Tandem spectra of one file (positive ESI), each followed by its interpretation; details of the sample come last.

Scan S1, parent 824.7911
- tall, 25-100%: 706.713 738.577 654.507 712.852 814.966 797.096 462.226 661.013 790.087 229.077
No confident match or formula. The spectrum may be mixed. Observed at 371 s. Collision energy 15.

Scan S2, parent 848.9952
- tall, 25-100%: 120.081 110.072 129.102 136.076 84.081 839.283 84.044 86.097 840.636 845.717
Small ions: 120.081 C8H10N+, 86.097 C5H12N+, 84.081 C5H10N+, 84.044 C4H6NO+. Often a marker: 120.081 (phenylalanine immonium), 86.097 (leucine or isoleucine immonium), 84.081 (lysine or pipecolate immonium); isomers are possible. The spectrum may be mixed. Observed at 373 s. Collision energy 15.

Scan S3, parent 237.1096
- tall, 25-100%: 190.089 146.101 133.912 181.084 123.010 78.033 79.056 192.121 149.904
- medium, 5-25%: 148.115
Small ions: 79.056 C6H7+. Observed at 358 s. Collision energy 15.

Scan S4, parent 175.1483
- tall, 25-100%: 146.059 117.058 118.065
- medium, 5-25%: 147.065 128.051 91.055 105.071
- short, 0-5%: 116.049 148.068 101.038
Ion formula probably C13H19+. The call may need more than this one scan. Much of the strong signal is not assigned to this ion. Observed at 366 s. Collision energy 15.

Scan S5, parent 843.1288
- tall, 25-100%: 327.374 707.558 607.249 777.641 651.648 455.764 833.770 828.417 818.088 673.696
Unknown. The spectrum may be mixed. Observed at 371 s. Collision energy 15.

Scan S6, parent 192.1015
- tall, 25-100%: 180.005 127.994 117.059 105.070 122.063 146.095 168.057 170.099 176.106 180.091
Ion formula probably C11H14NO2+. Much of the strong signal is not assigned to this ion. Observed at 376 s. Collision energy 15.

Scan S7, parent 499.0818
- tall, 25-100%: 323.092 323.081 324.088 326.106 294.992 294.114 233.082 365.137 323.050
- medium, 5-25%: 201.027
Mass differences fit C6H8O6 to 323.050. Observed at 349 s. Collision energy 15.

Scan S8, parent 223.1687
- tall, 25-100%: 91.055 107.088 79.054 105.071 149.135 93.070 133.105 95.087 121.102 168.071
Ion formula probably C14H23O2+. Much of the strong signal is not assigned to this ion. Observed at 380 s. Collision energy 15.

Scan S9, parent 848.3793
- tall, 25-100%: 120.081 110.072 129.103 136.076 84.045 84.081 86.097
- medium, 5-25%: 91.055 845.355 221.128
Small ions: 120.081 C8H10N+, 91.055 C7H7+, 86.097 C5H12N+, 84.081 C5H10N+, 84.045 C4H6NO+. Often a marker: 120.081 (phenylalanine immonium), 91.055 (benzyl or tropylium), 86.097 (leucine or isoleucine immonium); isomers are possible. The spectrum may be mixed. Observed at 369 s. Collision energy 15.

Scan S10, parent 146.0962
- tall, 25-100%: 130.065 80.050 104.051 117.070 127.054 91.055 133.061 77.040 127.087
C10H12N+; most likely C10H11N as [M+H]+. No structure assigned. Estimated probability 0.86. The spectrum may be mixed. Observed at 374 s. Collision energy 15.
Peak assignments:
- m/z 130.065 C9H8N+ (loss of CH4)
- m/z 117.070 C9H9+ (loss of CH3N)
- m/z 104.051 C7H6N+ (loss of C3H6)
- m/z 91.055 C7H7+ (loss of C3H5N)
- m/z 80.050 C5H6N+ (loss of C5H6)
Structure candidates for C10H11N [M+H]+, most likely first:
- 4-propan-2-ylbenzonitrile, CC(C)c1ccc(C#N)cc1 13%
- 3-(2-bicyclo[2.2.1]hept-5-enyl)prop-2-enenitrile, N#CC=CC1CC2C=CC1C2 6%
- none of these 81%

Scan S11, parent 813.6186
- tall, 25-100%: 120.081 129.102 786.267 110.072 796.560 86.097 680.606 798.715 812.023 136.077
Small ions: 120.081 C8H10N+, 86.097 C5H12N+. Often a marker: 120.081 (phenylalanine immonium), 86.097 (leucine or isoleucine immonium); isomers are possible. The spectrum may be mixed. Observed at 370 s. Collision energy 15.

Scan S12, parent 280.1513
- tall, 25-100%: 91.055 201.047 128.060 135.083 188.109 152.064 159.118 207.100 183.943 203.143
Small ions: 159.118 C12H15+. Observed at 396 s. Collision energy 15.

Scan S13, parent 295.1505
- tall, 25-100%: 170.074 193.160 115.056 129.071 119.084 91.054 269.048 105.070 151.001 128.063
Small ions: 129.071 C10H9+, 105.070 C8H9+. Observed at 383 s. Collision energy 15.

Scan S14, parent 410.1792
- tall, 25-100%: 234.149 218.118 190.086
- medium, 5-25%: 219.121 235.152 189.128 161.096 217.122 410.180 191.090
Ranked ion formulas (unconfirmed): C20H28NO8+ 0.26. Mass differences fit C6H8O6 to 234.149. Observed at 387 s. Collision energy 15.

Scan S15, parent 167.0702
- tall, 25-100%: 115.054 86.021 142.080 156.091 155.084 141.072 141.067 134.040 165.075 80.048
Ion formula probably C9H11O3+. Much of the strong signal is not assigned to this ion. Observed at 353 s. Collision energy 15.

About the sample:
Mass spectrometer: Waters SYNAPT G2-S
